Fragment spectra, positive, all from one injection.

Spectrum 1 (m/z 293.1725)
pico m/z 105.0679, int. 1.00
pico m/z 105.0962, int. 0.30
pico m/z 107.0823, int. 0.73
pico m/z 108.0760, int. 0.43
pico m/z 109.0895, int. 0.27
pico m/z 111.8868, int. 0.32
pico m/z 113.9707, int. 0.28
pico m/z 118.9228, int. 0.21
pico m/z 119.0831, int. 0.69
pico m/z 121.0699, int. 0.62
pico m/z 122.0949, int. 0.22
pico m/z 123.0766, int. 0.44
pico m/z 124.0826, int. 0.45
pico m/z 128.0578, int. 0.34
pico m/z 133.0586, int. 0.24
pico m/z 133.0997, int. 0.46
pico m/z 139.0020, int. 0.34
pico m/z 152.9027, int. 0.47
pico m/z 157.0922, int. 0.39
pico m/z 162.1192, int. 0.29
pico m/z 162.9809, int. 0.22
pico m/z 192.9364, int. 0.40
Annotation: Ion formula probably C15H26NaO4+. Some main peaks are unassigned, so the spectrum may be mixed. Observed at 16.0 min.

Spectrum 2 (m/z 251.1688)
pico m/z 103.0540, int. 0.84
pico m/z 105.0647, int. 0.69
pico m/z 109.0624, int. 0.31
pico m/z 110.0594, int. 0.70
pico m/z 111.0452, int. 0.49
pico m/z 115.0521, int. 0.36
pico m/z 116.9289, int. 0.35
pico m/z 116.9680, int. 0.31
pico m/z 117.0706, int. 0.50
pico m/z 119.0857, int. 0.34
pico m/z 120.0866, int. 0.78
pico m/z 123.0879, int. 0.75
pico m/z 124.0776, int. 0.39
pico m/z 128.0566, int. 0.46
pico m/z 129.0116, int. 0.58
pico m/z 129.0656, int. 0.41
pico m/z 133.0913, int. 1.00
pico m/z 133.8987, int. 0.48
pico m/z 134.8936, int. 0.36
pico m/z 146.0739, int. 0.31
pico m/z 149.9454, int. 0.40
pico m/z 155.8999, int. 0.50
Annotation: By mass alone: 105.0647 C3H9N2O2+. Observed at 16.7 min.

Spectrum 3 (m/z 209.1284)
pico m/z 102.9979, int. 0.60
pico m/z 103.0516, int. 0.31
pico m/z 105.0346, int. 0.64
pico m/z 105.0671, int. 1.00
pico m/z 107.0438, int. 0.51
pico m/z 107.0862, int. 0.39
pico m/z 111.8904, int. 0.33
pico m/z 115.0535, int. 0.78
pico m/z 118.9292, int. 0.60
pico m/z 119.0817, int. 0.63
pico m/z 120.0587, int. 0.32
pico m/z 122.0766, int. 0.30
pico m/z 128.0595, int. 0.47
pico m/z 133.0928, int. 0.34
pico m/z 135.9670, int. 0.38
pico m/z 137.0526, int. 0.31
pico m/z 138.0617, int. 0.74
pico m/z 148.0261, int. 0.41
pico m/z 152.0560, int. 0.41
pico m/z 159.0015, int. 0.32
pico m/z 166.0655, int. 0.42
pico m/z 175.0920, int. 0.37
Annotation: Ion formula probably C11H17N2O2+. Some main peaks are unassigned, so the spectrum may be mixed. Observed at 16.7 min.

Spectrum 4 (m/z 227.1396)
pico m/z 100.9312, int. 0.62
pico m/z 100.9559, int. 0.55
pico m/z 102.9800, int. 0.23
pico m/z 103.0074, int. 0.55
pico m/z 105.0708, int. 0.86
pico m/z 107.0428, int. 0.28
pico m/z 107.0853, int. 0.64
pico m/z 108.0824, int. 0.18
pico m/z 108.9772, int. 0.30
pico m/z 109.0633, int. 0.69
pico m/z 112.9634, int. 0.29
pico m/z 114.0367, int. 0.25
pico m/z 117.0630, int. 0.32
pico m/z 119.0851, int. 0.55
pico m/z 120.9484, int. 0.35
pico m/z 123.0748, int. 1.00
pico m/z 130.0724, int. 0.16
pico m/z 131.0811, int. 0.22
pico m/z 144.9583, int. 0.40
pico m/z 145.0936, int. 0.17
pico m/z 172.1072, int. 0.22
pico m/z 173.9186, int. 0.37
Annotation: Ion formula probably C11H19N2O3+. This spectrum alone may not be enough to confirm it. Some main peaks are unassigned, so the spectrum may be mixed. Observed at 16.8 min.

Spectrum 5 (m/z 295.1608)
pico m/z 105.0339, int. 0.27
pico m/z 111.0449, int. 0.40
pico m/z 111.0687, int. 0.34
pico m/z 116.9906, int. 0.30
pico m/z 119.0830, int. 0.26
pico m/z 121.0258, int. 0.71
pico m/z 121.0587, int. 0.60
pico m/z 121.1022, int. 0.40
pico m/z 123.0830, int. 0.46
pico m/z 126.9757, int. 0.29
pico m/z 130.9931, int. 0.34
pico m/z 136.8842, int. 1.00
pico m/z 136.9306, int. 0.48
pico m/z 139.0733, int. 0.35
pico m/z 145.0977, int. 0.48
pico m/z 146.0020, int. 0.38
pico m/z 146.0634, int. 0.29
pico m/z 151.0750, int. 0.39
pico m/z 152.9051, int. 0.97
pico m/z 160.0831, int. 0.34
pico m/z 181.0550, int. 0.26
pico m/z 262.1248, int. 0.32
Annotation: Unknown. Observed at 16.8 min.

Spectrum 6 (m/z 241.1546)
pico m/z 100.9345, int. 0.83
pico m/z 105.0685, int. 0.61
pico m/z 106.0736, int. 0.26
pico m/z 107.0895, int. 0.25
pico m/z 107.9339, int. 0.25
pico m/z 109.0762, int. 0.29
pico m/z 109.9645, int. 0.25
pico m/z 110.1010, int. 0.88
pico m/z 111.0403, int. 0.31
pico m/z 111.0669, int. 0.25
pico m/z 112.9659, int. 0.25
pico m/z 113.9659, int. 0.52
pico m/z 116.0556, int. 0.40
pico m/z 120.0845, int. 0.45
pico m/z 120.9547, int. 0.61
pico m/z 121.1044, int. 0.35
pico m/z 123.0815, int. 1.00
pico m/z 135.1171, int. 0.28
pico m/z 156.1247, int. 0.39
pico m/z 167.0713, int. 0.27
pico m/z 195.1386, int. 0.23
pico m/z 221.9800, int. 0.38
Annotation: Ion formula probably C12H21N2O3+. Some main peaks are unassigned, so the spectrum may be mixed. Observed at 16.8 min.

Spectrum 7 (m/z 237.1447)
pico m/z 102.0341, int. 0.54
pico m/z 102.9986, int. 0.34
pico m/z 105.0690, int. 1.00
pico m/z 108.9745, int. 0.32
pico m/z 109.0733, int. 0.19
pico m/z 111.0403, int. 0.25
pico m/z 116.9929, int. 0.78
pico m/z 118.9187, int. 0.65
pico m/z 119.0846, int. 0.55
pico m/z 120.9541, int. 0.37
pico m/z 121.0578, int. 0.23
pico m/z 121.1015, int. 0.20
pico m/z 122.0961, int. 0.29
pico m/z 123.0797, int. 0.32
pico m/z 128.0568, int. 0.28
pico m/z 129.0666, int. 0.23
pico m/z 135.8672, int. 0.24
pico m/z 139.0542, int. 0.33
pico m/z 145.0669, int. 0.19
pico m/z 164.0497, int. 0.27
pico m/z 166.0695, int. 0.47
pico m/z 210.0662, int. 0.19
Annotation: No annotation. Observed at 17.0 min.

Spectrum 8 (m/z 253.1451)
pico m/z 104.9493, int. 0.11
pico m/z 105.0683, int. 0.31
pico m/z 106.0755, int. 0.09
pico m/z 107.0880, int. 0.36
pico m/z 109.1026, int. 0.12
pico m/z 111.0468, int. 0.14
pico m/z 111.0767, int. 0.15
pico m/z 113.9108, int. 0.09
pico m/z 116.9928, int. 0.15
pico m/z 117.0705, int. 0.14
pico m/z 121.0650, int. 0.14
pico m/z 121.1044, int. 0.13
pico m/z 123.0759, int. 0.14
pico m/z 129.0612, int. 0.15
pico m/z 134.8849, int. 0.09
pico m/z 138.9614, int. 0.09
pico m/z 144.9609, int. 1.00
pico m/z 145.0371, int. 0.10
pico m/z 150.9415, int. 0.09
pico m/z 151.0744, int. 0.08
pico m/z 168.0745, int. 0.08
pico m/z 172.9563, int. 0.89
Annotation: Ion formula probably C14H21O4+. This spectrum alone may not be enough to confirm it. Some main peaks are unassigned, so the spectrum may be mixed. Observed at 17.1 min.

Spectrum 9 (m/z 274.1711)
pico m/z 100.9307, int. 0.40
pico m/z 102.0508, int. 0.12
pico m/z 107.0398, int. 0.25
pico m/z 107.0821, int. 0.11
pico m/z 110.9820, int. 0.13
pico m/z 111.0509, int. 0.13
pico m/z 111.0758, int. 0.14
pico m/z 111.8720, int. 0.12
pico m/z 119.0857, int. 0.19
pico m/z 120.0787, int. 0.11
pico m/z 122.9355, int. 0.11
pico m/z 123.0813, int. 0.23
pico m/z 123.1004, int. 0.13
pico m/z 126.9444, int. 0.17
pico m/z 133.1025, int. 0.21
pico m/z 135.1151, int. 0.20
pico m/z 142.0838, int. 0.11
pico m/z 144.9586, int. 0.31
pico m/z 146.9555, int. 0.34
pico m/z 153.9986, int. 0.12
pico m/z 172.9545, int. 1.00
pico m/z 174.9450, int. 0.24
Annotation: Unassigned. Observed at 17.2 min.

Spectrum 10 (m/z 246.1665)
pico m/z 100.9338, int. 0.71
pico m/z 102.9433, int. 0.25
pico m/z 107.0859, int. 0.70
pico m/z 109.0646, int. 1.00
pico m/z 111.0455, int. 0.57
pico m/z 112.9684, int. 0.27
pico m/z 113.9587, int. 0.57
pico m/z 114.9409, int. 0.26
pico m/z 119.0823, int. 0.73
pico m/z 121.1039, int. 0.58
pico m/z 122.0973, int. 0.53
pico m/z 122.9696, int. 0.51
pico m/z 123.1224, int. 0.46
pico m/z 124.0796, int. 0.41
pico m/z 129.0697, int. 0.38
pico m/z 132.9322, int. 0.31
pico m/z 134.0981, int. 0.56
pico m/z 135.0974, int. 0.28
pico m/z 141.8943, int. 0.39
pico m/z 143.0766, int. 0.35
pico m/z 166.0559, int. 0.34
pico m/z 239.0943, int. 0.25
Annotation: Unassigned. Observed at 17.3 min.

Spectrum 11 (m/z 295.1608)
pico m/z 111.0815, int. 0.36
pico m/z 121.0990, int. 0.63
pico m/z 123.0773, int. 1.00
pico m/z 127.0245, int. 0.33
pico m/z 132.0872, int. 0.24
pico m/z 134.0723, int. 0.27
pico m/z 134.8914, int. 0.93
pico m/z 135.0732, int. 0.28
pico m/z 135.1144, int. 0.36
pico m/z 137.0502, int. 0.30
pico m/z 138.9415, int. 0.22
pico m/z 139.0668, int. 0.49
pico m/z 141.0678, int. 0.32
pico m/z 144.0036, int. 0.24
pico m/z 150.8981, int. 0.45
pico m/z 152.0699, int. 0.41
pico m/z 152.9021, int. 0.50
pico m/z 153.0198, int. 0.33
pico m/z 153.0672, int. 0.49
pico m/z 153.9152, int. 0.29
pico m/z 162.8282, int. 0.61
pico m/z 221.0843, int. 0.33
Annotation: Not annotated. Observed at 17.7 min.

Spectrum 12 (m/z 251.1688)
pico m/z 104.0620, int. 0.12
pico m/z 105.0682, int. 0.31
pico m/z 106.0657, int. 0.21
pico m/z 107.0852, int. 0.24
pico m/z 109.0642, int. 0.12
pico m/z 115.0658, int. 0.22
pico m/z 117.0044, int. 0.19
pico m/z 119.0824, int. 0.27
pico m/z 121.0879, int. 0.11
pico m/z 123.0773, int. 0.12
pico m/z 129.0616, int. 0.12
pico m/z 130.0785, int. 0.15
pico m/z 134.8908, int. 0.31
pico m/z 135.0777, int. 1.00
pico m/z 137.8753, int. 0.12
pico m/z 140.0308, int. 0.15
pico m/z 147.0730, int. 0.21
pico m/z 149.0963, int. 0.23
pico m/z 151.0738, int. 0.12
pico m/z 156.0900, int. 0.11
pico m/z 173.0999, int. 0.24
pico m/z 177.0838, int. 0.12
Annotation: Not annotated. Observed at 17.8 min.

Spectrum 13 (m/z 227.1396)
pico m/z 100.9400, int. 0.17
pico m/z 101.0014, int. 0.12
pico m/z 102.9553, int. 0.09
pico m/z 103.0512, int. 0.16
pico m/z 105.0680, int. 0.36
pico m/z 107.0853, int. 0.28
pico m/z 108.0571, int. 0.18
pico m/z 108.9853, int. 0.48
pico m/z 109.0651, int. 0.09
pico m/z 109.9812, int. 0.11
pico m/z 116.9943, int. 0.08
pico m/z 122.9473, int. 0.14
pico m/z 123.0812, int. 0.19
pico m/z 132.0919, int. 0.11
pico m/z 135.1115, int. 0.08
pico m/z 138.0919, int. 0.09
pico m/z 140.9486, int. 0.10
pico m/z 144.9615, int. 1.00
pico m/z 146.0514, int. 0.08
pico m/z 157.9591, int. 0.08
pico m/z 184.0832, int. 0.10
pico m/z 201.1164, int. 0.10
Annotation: By mass alone: 107.0853 C8H11+. Observed at 17.8 min.

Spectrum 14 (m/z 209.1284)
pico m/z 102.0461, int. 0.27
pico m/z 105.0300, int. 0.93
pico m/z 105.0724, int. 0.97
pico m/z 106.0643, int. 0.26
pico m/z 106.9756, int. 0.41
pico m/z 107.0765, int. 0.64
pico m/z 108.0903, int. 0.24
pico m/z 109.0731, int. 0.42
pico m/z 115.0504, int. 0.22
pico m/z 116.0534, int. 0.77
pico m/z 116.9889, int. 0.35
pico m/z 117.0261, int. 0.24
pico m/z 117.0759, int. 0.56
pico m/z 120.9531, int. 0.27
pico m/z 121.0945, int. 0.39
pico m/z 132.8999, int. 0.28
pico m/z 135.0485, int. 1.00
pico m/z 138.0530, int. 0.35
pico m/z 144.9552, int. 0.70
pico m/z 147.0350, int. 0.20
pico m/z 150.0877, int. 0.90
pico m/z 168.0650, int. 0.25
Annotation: Ion formula probably C11H17N2O2+. Some main peaks are unassigned, so the spectrum may be mixed. Observed at 18.0 min.

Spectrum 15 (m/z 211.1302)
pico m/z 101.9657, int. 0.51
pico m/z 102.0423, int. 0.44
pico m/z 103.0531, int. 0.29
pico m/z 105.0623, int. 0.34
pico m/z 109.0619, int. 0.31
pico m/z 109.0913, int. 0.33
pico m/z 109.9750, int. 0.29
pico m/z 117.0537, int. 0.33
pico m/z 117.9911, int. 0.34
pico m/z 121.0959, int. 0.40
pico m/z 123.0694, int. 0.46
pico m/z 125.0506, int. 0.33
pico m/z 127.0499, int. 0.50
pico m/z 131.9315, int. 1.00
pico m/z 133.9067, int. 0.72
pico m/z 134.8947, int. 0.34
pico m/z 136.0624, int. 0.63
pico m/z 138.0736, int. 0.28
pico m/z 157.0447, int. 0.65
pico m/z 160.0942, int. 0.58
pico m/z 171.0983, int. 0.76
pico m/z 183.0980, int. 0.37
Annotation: Mass differences fit C2H4 to 183.0980. By mass alone: 117.0537 C5H9O3+. Observed at 18.0 min.

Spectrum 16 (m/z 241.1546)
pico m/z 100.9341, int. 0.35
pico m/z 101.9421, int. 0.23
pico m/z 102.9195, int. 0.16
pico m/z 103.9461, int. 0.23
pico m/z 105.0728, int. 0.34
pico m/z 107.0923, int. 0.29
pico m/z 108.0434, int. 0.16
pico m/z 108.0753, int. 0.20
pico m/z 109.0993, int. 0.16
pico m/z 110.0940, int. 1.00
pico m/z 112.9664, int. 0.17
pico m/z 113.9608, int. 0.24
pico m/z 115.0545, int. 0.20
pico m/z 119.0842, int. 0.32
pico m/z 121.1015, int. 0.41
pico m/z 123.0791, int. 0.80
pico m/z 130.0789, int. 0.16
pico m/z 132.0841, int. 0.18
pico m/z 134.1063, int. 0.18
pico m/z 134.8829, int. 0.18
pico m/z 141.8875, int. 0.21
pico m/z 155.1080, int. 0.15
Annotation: Ion formula probably C12H21N2O3+. Some main peaks are unassigned, so the spectrum may be mixed. Observed at 18.1 min.

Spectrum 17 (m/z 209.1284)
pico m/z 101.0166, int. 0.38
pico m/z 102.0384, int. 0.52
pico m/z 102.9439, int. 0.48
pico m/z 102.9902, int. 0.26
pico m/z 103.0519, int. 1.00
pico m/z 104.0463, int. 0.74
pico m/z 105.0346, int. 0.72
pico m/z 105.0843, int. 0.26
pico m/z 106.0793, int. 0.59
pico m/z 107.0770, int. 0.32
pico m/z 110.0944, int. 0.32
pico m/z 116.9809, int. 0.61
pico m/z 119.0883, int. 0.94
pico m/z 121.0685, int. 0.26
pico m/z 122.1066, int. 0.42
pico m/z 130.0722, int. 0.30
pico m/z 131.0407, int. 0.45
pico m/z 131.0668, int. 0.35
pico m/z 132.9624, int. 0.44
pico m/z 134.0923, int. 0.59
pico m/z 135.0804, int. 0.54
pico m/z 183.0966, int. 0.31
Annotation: Ion formula probably C11H17N2O2+. Some main peaks are unassigned, so the spectrum may be mixed. Observed at 18.2 min.

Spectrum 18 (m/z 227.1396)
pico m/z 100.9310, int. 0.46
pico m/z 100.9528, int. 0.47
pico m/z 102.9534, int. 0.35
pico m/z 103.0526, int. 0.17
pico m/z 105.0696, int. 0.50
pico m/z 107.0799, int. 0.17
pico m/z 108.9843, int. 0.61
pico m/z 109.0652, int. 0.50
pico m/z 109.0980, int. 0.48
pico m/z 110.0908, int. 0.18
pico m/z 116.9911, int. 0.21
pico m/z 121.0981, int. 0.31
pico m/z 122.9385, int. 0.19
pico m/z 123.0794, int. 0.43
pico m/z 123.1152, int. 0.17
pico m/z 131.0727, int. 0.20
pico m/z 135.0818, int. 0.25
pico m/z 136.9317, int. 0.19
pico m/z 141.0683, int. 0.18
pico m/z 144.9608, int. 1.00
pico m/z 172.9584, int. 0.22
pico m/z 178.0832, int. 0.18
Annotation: Ion formula probably C11H19N2O3+. Another ion of the same compound would help confirm this. Some main peaks are unassigned, so the spectrum may be mixed. Observed at 18.2 min.

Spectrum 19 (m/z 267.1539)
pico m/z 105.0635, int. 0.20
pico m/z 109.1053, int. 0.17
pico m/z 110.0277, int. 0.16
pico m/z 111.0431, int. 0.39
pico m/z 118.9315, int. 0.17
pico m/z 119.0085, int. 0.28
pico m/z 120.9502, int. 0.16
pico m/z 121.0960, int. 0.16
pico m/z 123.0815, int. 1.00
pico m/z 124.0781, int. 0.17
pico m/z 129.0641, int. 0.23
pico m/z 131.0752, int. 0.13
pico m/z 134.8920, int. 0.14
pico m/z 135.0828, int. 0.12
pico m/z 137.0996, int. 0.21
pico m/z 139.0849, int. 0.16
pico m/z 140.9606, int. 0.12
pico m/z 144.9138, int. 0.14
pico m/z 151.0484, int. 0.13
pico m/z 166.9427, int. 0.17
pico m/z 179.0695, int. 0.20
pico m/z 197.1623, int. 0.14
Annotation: Mass differences fit C6H10O4 to 121.0960. By mass alone: 121.0960 C4H13N2O2+. Observed at 18.5 min.

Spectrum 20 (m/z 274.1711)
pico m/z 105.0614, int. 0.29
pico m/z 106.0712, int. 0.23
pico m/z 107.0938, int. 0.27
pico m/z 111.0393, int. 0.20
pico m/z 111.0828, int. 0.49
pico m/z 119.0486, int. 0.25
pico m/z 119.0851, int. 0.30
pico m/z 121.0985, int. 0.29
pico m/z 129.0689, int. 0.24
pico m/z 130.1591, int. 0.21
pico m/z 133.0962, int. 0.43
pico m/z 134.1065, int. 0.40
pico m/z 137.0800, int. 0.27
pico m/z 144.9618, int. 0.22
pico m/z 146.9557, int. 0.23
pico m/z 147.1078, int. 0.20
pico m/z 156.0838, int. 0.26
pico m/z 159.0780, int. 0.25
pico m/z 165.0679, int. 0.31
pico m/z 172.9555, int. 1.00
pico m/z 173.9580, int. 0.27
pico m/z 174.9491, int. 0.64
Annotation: By mass alone: 133.0962 C5H13N2O2+. Observed at 18.5 min.

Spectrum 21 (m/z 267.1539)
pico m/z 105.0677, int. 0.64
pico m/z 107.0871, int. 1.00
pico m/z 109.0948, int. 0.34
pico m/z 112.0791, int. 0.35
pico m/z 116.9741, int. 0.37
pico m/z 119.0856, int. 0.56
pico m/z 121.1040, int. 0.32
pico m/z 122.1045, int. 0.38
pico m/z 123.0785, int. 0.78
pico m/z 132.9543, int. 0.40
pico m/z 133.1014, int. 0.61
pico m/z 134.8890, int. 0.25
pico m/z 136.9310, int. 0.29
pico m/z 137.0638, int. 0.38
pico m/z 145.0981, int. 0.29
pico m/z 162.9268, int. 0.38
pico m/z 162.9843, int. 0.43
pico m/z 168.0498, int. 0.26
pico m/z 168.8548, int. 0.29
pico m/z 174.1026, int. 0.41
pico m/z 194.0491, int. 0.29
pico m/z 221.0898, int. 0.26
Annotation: By mass alone: 133.1014 C10H13+, 119.0856 C9H11+. Observed at 18.5 min.

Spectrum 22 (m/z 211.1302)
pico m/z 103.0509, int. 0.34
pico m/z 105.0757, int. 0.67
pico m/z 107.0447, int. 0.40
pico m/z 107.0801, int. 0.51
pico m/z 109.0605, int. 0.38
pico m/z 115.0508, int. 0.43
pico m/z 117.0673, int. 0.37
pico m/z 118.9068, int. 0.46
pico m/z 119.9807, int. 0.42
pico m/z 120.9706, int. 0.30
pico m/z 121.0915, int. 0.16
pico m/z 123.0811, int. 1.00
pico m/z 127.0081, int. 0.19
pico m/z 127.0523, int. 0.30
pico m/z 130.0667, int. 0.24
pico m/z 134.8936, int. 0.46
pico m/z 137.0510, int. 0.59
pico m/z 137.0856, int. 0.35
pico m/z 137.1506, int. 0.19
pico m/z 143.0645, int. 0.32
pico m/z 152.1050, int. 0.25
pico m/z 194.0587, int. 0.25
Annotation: No annotation. Observed at 18.6 min.

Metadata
Listed for the study as a whole: rat, mouse
Mass spectrometer: 6530 QTOF/MS
Preparation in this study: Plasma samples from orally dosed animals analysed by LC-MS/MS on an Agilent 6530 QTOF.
This injection: material: plasma; time: 4 h
Study: sildenafil oral dosing in vivo data at rat, mouse
